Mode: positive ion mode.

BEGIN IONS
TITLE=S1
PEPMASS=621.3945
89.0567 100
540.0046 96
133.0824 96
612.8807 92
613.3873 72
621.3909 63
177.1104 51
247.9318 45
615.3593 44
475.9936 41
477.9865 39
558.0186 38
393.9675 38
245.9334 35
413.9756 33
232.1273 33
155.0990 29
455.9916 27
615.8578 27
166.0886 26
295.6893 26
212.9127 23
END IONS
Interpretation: Tentative composition C30H57N2O11+. Another ion of the same compound would help confirm this. Some main peaks are unassigned, so the spectrum may be mixed. tR 216 s.

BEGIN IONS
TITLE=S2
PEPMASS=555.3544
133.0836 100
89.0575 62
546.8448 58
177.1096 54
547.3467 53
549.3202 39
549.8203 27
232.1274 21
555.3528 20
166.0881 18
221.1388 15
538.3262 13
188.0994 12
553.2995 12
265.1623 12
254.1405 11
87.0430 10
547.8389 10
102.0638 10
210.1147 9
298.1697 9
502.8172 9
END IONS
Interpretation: Tentative composition C30H51O9+. A better scan would help confirm this. Some main peaks are unassigned, so the spectrum may be mixed. tR 210 s.

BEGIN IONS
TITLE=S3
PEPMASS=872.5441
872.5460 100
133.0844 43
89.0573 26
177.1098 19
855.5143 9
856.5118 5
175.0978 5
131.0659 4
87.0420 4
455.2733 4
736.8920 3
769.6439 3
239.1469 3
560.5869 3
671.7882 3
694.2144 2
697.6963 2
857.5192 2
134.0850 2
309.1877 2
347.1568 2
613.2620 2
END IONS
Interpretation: Tentative composition C38H82NO20+. A better scan would help confirm this. tR 198 s.

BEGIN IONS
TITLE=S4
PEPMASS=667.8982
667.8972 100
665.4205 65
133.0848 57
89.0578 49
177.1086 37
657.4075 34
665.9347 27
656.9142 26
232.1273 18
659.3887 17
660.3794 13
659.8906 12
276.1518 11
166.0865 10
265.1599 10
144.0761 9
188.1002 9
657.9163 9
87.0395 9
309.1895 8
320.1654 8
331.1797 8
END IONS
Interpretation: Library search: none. No formula scored well. Fragments with one fitting formula: 144.0761 C5H10N3O2+. tR 219 s.

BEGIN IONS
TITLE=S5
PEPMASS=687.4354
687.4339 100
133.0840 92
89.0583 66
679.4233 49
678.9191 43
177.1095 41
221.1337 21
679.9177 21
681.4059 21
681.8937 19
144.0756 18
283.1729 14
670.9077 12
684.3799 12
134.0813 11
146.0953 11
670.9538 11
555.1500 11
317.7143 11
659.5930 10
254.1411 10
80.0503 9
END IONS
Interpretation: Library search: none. No formula scored well. Fragments with one fitting formula: 146.0953 C10H12N+, 144.0756 C5H10N3O2+, 134.0813 C5H12NO3+, 80.0503 C5H6N+. tR 221 s.

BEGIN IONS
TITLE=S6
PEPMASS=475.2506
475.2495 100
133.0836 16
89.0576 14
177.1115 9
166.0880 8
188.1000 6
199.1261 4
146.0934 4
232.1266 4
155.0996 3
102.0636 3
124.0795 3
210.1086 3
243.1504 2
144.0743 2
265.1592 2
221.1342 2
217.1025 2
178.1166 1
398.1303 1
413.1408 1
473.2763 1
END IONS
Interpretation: Tentative composition C21H40NaO10+. Another ion of the same compound would help confirm this. tR 222 s.

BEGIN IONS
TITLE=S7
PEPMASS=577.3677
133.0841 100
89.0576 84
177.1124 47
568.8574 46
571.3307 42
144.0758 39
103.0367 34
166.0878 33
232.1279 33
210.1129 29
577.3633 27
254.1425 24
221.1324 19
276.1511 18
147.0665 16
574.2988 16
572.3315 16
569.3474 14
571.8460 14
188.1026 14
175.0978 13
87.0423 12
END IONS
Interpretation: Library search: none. No formula scored well. Fragments with one fitting formula: 144.0758 C5H10N3O2+. tR 213 s.

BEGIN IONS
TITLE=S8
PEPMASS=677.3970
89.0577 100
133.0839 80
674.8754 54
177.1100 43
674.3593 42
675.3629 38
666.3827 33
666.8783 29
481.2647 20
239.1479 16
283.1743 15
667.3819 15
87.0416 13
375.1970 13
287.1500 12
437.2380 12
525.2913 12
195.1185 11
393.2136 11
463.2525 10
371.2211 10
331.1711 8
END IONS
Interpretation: Tentative composition C30H61O16+. A better scan would help confirm this. Some main peaks are unassigned, so the spectrum may be mixed. tR 207 s.

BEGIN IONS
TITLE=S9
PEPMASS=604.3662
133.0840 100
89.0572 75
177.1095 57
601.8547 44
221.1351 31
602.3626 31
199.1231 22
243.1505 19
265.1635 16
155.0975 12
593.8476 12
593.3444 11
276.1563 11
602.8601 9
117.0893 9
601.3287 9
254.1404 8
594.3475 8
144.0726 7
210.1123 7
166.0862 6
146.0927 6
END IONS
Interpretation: Tentative composition C30H54NO11+. A better scan would help confirm this. Some main peaks are unassigned, so the spectrum may be mixed. tR 215 s.

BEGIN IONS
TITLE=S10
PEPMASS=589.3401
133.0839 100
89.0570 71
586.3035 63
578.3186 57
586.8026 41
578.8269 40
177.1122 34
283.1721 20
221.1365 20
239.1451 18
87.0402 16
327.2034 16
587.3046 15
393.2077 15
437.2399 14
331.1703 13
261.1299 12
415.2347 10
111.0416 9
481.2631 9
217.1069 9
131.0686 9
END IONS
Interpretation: The ion is C26H53O14+. A better scan would help confirm this. Some main peaks are unassigned, so the spectrum may be mixed. tR 199 s.

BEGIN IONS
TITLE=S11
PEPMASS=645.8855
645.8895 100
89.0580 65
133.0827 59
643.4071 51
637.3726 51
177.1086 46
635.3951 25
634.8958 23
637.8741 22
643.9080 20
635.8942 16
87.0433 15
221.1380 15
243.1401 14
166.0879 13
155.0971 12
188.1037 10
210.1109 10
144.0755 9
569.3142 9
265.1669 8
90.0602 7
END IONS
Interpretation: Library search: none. No formula scored well. Fragments with one fitting formula: 144.0755 C5H10N3O2+, 87.0433 C4H7O2+. tR 218 s.

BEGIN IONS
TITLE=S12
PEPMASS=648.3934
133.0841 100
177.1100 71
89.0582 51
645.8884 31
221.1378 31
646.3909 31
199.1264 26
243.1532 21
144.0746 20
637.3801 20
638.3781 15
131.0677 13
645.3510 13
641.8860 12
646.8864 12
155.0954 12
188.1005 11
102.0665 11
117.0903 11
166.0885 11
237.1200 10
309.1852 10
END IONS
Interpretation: Tentative composition C32H58NO12+. A better scan would help confirm this. Some main peaks are unassigned, so the spectrum may be mixed. tR 219 s.

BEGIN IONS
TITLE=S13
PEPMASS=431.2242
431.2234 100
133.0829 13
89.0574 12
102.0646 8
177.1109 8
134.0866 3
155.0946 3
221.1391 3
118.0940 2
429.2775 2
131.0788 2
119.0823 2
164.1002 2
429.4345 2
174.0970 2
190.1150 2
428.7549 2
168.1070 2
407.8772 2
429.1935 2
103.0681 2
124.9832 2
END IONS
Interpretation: Tentative composition C19H36NaO9+. Another ion of the same compound would help confirm this. tR 220 s.

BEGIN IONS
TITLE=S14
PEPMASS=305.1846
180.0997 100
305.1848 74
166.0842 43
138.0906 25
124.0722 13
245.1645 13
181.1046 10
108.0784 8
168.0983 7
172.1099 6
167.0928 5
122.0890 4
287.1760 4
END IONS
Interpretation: Tentative composition C17H25N2O3+. A better scan would help confirm this. Some main peaks are unassigned, so the spectrum may be mixed. tR 196 s.

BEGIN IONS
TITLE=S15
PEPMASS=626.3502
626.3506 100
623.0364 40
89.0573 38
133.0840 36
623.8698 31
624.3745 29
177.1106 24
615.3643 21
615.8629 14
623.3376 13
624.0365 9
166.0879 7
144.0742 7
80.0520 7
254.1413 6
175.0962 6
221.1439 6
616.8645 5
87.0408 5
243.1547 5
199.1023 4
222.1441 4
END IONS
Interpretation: Tentative composition C30H53NNaO11+. Another ion of the same compound would help confirm this. Some main peaks are unassigned, so the spectrum may be mixed. tR 216 s.

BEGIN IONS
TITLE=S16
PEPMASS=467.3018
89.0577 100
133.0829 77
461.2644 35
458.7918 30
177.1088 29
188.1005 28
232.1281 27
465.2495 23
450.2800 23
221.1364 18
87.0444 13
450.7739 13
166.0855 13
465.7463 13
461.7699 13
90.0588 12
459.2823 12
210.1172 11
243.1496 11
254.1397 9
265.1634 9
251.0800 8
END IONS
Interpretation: Tentative composition C26H43O7+. A better scan would help confirm this. Some main peaks are unassigned, so the spectrum may be mixed. tR 200 s.

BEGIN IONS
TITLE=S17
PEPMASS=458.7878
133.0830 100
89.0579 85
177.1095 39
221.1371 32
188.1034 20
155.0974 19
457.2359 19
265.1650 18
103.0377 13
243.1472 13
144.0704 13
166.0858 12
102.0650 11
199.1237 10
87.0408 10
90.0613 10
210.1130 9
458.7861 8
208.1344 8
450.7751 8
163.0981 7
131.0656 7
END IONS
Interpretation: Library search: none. No formula scored well. Fragments with one fitting formula: 102.0650 C3H8N3O+. tR 201 s.

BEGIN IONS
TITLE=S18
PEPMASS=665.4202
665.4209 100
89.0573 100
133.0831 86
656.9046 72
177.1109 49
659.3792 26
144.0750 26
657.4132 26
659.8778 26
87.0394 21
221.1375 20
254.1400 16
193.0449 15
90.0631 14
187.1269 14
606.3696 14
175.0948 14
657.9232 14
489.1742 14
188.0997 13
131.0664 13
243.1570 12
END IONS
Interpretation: Tentative composition C32H66KO11+. A better scan would help confirm this. Some main peaks are unassigned, so the spectrum may be mixed. tR 219 s.

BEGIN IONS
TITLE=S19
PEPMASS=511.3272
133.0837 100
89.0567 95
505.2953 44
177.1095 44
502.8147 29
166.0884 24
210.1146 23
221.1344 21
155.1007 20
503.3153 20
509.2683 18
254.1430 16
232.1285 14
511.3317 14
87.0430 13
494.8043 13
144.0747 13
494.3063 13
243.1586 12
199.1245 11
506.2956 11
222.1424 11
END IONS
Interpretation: Tentative composition C28H47O8+. A better scan would help confirm this. Some main peaks are unassigned, so the spectrum may be mixed. tR 206 s.

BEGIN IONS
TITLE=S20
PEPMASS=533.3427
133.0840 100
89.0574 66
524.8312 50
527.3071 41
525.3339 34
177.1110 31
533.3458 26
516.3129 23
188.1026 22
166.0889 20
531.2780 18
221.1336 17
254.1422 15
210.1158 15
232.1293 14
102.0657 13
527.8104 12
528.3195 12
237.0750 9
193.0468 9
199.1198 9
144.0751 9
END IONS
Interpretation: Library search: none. No formula scored well. Mass differences fit NH3 to 516.3129. Fragments with one fitting formula: 102.0657 C3H8N3O+. tR 208 s.

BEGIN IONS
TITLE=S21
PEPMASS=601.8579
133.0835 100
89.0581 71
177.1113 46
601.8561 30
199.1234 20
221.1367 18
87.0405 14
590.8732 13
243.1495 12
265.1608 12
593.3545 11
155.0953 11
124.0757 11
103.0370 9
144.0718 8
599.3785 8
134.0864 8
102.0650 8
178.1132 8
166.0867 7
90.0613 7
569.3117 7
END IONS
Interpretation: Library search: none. No formula scored well. Fragments with one fitting formula: 166.0867 C9H12NO2+, 124.0757 C7H10NO+, 102.0650 C3H8N3O+. tR 215 s.

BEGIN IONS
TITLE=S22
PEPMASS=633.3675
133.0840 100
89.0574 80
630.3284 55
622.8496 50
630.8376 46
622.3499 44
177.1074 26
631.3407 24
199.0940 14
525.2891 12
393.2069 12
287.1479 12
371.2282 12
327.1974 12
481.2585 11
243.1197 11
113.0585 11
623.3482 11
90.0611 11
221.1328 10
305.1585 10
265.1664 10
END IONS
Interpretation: Tentative composition C28H57O15+. A better scan would help confirm this. Some main peaks are unassigned, so the spectrum may be mixed. tR 203 s.

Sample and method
Species: Homo sapiens
Instrument: maXis
Study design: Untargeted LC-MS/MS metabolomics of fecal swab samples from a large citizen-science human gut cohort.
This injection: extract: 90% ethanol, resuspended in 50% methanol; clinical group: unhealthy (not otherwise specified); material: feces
Data set: AmericanGut3K dataset
